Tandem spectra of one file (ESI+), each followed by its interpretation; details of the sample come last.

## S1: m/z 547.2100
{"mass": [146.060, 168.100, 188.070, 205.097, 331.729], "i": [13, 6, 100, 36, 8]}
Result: Ranked ion formulas (unconfirmed): C21H36N2NaO13+ 0.13. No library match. Elutes at 0.9 min.

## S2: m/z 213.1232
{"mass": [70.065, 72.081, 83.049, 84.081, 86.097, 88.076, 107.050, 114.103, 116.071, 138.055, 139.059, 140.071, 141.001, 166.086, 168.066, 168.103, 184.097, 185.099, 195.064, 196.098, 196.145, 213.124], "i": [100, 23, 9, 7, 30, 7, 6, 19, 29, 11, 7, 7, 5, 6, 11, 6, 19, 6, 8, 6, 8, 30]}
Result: Tentatively Pro-Pro, O=C(O)C1CCCN1C(=O)C1CCCN1 or a related isomer (C10H16N2O3, [M+H]+). Class: Carboxylic acids and derivatives. Elutes at 1.1 min.
Annotated peaks: 213.124 C10H17N2O3+ precursor; 184.097 C9H14NO3+ (loss of CH3N); 168.066 C8H10NO3+ (loss of C2H7N); 166.086 C9H12NO2+ (loss of CH5NO); 140.071 C7H10NO2+ (loss of C3H7NO); 138.055 C7H8NO2+ (loss of C3H9NO); 116.071 C5H10NO2+ (loss of C5H7NO); 107.050 C7H7O+; 88.076 C4H10NO+; 86.097 C5H12N+; 84.081 C5H10N+; 83.049 C5H7O+; 72.081 C4H10N+; 70.065 C4H8N+
Structure candidates for C10H16N2O3 [M+H]+, most likely first: Pro-Pro, O=C(O)C1CCCN1C(=O)C1CCCN1 (0.50); none of these (0.50)

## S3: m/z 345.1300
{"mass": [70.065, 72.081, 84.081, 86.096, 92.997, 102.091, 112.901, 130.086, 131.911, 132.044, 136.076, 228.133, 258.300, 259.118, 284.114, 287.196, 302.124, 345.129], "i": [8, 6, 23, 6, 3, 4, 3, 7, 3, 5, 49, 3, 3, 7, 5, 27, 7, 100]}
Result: Mass differences fit HNCO to 302.124. Low-mass fragments fit 136.076 C8H10NO+, 130.086 C6H12NO2+, 102.091 C5H12NO+, 86.096 C5H12N+, 84.081 C5H10N+, 72.081 C4H10N+, 70.065 C4H8N+. Formula: undetermined. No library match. Elutes at 1.1 min.

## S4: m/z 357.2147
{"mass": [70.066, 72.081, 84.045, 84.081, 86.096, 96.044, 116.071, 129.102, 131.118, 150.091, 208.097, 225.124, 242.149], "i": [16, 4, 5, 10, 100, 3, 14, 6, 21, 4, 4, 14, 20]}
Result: Tentatively Ile-Gln-Pro, CCC(C)C(N)C(=O)NC(CCC(N)=O)C(=O)N1CCCC1C(=O)O or a related isomer (C16H28N4O5, [M+H]+). Class: Carboxylic acids and derivatives. Elutes at 0.8 min.
Annotated peaks: 242.149 C11H20N3O3+; 225.124 C11H17N2O3+; 208.097 C11H14NO3+; 150.091 C9H12NO+; 131.118 C6H15N2O+; 129.102 C6H13N2O+; 116.071 C5H10NO2+; 86.096 C5H12N+; 84.081 C5H10N+; 84.045 C4H6NO+; 70.066 C4H8N+

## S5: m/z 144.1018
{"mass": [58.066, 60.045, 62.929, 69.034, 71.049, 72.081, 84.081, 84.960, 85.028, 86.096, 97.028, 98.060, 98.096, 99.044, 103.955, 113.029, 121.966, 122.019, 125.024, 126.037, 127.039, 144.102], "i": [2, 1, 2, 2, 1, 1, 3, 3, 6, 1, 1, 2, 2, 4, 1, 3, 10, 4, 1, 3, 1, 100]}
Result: Best ion formula, uncertain: C7H14NO2+. This spectrum alone may not be enough to confirm it. Elutes at 0.8 min.

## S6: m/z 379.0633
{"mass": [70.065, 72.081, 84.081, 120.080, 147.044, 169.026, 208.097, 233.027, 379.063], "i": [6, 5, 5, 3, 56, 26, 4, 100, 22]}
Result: Tentatively Coumaroyl + C6H9O8, O=C(C=Cc1ccc(O)cc1)OC(C(=O)O)C(O)C(O)C(O)C(=O)O (C15H16O10, [M+Na]+). Elutes at 1.0 min.
Annotated peaks: 379.063 C15H16NaO10+ precursor; 233.027 C6H10NaO8+; 169.026 C9H6NaO2+; 147.044 C9H7O2+
Structure candidates for C15H16O10 [M+Na]+, most likely first: Coumaroyl + C6H9O8, O=C(C=Cc1ccc(O)cc1)OC(C(=O)O)C(O)C(O)C(O)C(=O)O (0.66); none of these (0.34)

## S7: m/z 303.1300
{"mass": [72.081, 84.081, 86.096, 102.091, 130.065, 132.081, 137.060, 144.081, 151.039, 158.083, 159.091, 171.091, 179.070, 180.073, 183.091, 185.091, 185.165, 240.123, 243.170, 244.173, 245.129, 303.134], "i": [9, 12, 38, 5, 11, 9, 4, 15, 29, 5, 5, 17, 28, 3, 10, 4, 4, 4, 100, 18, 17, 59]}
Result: Low-mass fragments fit 159.091 C10H11N2+, 144.081 C10H10N+, 132.081 C9H10N+, 130.065 C9H8N+, 102.091 C5H12NO+, 86.096 C5H12N+, 84.081 C5H10N+, 72.081 C4H10N+. Formula: undetermined. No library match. Elutes at 0.9 min.

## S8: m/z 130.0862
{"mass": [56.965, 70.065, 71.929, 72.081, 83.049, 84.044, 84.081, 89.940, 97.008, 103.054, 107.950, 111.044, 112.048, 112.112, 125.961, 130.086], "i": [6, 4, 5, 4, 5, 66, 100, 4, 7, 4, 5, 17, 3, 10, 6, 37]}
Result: Likely formula C6H11NO2 ([M+H]+, ion C6H12NO2+). A better scan would help confirm this. Elutes at 0.8 min.
Annotated peaks: 130.086 C6H12NO2+ precursor; 84.081 C5H10N+ (loss of CH2O2); 84.044 C4H6NO+ (loss of C2H6O); 83.049 C5H7O+ (loss of CH5NO); 70.065 C4H8N+ (loss of C2H4O2)
Structure candidates for C6H11NO2 [M+H]+, most likely first: Pipecolic acid, O=C(O)C1CCCCN1 (0.06); 2-imino-3-methylpentanoic acid, CCC(C)C(=N)C(=O)O (0.05); 2-iminohexanoic acid, CCCCC(=N)C(=O)O (0.04); none of these (0.85)

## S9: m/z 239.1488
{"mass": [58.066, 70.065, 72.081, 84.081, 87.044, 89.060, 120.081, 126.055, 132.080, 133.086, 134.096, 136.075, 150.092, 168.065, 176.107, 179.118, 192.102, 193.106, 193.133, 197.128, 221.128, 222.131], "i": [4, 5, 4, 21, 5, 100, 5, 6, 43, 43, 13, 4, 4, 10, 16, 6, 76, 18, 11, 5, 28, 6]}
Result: Low-mass fragments fit 134.096 C9H12N+, 133.086 C6H13O3+, 132.080 C9H10N+, 126.055 C6H8NO2+, 89.060 C4H9O2+, 84.081 C5H10N+. Formula: undetermined. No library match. Elutes at 0.9 min.

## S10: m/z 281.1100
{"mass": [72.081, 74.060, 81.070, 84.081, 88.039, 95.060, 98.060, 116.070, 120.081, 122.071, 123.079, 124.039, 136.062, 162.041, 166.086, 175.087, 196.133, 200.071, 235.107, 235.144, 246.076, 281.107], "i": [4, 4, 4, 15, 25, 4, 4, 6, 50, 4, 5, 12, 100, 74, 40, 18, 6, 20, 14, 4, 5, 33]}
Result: Low-mass fragments fit 162.041 C6H4N5O+, 136.062 C5H6N5+, 120.081 C8H10N+, 116.070 C5H10NO2+, 88.039 C3H6NO2+, 84.081 C5H10N+. Formula: undetermined. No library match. Elutes at 0.9 min.

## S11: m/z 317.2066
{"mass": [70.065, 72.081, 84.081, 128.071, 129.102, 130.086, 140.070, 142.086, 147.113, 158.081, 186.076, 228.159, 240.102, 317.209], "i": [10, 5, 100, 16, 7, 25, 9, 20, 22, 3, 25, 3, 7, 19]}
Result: Likely formula C15H28N2O5 ([M+H]+, ion C15H29N2O5+). Class: Carboxylic acids and derivatives. Elutes at 1.0 min.
Annotated peaks: 317.209 C15H29N2O5+ precursor; 186.076 C8H12NO4+; 147.113 C6H15N2O2+; 142.086 C7H12NO2+; 140.070 C7H10NO2+; 130.086 C6H12NO2+; 129.102 C6H13N2O+; 128.071 C6H10NO2+; 84.081 C5H10N+; 72.081 C4H10N+; 70.065 C4H8N+
Structure candidates for C15H28N2O5 [M+H]+, most likely first: 9-[[(5S)-5-amino-5-carboxypentyl]amino]-9-oxononanoic acid, NC(CCCCNC(=O)CCCCCCCC(=O)O)C(=O)O (0.13); 9-[[(1S)-5-amino-1-carboxypentyl]amino]-9-oxononanoic acid, NCCCCC(NC(=O)CCCCCCCC(=O)O)C(=O)O (in silico) (0.04); none of these (0.83)

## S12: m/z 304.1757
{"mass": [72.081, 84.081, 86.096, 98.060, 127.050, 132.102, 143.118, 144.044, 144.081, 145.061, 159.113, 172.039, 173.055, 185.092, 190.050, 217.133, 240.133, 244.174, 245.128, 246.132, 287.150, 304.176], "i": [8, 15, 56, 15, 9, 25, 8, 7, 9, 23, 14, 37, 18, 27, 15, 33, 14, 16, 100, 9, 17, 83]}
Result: Tentatively N=C(N)NCCCC1NC(=O)C(Cc2ccccc2)NC1=O or a related isomer (C15H21N5O2, [M+H]+). Class: Carboxylic acids and derivatives. Elutes at 0.8 min.
Annotated peaks: 304.176 C15H22N5O2+ precursor; 287.150 C15H19N4O2+ (loss of NH3); 245.128 C14H17N2O2+ (loss of CH5N3); 217.133 C13H17N2O+ (loss of C2H5N3O); 185.092 C6H11N5O2+•; 172.039 C10H6NO2+; 159.113 C7H15N2O2+; 144.081 C10H10N+; 144.044 C9H6NO+; 143.118 C7H15N2O+; 132.102 C6H14NO2+; 127.050 C5H7N2O2+; 98.060 C5H8NO+; 86.096 C5H12N+; 84.081 C5H10N+; 72.081 C4H10N+
Structure candidates for C15H21N5O2 [M+H]+, most likely first: N=C(N)NCCCC1NC(=O)C(Cc2ccccc2)NC1=O (0.69); none of these (0.31)

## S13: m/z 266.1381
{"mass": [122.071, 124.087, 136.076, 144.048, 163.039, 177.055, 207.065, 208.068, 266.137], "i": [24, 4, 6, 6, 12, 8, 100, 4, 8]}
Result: Likely formula C14H20NO4 ([M]+, ion C14H20NO4+). Elutes at 1.0 min.
Annotated peaks: 266.137 C14H20NO4+ precursor; 207.065 C11H11O4+ (loss of C3H9N); 177.055 C10H9O3+ (loss of C4H11NO); 163.039 C9H7O3+; 136.076 C8H10NO+
Structure candidates for C14H20NO4 [M]+, most likely first: Caffeoylcholine, C[N+](C)(C)CCOC(=O)C=Cc1ccc(O)c(O)c1 (0.31); none of these (0.69)

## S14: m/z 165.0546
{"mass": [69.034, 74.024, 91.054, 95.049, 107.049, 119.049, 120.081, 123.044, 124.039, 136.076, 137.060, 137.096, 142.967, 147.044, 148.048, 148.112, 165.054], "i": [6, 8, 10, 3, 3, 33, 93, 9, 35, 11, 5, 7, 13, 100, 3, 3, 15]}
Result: Mass differences fit H2O to 147.044, CH2O2 to 119.049. Low-mass fragments fit 124.039 C6H6NO2+, 123.044 C7H7O2+, 91.054 C7H7+, 69.034 C4H5O+. Formula: undetermined. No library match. Elutes at 0.9 min.

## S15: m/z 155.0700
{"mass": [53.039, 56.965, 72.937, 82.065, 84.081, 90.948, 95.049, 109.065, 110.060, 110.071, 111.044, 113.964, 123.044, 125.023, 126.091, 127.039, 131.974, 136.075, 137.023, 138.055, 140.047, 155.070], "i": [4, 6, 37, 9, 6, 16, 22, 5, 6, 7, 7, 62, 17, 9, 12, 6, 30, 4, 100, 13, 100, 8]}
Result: Likely formula C8H10O3 ([M+H]+, ion C8H11O3+). Much of the strong signal is not assigned to this ion. Elutes at 0.8 min.

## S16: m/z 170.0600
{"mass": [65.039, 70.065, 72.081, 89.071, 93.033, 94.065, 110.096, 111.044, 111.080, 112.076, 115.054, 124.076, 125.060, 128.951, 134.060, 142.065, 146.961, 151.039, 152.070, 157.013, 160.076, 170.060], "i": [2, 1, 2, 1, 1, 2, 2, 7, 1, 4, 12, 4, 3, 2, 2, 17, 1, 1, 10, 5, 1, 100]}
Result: The ion is C11H8NO+. Elutes at 0.8 min.

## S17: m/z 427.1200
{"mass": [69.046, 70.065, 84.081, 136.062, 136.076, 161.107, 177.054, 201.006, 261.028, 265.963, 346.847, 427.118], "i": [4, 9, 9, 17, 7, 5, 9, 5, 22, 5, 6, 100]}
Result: Low-mass fragments fit 161.107 C10H13N2+, 136.076 C8H10NO+, 136.062 C5H6N5+, 84.081 C5H10N+, 70.065 C4H8N+. Ranked ion formulas (unconfirmed): C15H19N6O9+ 0.09. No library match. Elutes at 1.1 min.

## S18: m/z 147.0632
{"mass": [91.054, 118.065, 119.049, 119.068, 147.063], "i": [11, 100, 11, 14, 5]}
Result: Formula: undetermined. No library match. Elutes at 0.9 min.

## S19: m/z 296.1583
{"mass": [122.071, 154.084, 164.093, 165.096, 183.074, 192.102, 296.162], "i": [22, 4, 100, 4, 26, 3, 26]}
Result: The ion is C12H23N3NaO4+. This ion alone may not settle the call. Elutes at 0.9 min.

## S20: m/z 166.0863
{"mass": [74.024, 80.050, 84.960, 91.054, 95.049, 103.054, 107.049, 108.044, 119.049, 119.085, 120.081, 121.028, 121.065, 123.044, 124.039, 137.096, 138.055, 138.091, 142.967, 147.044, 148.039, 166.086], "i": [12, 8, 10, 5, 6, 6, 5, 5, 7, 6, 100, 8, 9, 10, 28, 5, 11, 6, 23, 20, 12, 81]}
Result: Likely formula C9H11NO2 ([M+H]+, ion C9H12NO2+). Elutes at 0.8 min.
Annotated peaks: 166.086 C9H12NO2+ precursor; 138.091 C8H12NO+ (loss of CO); 138.055 C7H8NO2+ (loss of C2H4); 124.039 C6H6NO2+ (loss of C3H6); 123.044 C7H7O2+ (loss of C2H5N); 121.065 C8H9O+ (loss of CH3NO); 121.028 C7H5O2+ (loss of C2H7N); 120.081 C8H10N+ (loss of CH2O2); 119.049 C8H7O+ (loss of CH5NO); 108.044 C6H6NO+ (loss of C3H6O); 107.049 C7H7O+ (loss of C2H5NO); 103.054 C8H7+ (loss of CH5NO2); 95.049 C6H7O+ (loss of C3H5NO); 91.054 C7H7+ (loss of C2H5NO2); 80.050 C5H6N+ (loss of C4H6O2); 74.024 C2H4NO2+ (loss of C7H8)
Structure candidates for C9H11NO2 [M+H]+, most likely first: Phenylalanine, NC(Cc1ccccc1)C(=O)O (0.09); 2,3,6,7-tetrahydro-1H-indole-2-carboxylic acid, O=C(O)C1CC2=C(CCC=C2)N1 (0.09); 4,5-bis(ethenyl)-2,3-dihydro-1H-pyrrole-2-carboxylic acid, C=CC1=C(C=C)NC(C(=O)O)C1 (0.03); none of these (0.79)

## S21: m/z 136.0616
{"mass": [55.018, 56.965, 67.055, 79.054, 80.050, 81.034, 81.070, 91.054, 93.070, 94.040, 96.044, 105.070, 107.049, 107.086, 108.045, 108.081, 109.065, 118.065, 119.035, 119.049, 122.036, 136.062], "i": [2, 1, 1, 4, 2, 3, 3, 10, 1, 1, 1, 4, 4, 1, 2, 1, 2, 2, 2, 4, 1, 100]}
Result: Best ion formula, uncertain: C5H6N5+. Elutes at 0.9 min.

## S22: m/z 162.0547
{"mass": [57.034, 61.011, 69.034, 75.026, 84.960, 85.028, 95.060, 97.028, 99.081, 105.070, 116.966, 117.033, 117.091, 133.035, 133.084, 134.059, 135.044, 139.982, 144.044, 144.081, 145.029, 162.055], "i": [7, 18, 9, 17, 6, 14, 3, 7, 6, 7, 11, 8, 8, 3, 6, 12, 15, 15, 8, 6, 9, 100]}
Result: The ion is C9H8NO2+. Elutes at 1.0 min.

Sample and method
Source given for the study: C57BL/6N
Acquired on: Q Exactive
Latitude and longitude as deposited: 42.06 N, 87.67 W
Material: control food
Extract: methanol-water (1:1)
Time: post stress
Method: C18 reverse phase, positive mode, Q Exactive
Dataset: ONR Primary - Stool
Tags: sleep, GNPS, ONR, Stool, Metabolomics
Accession: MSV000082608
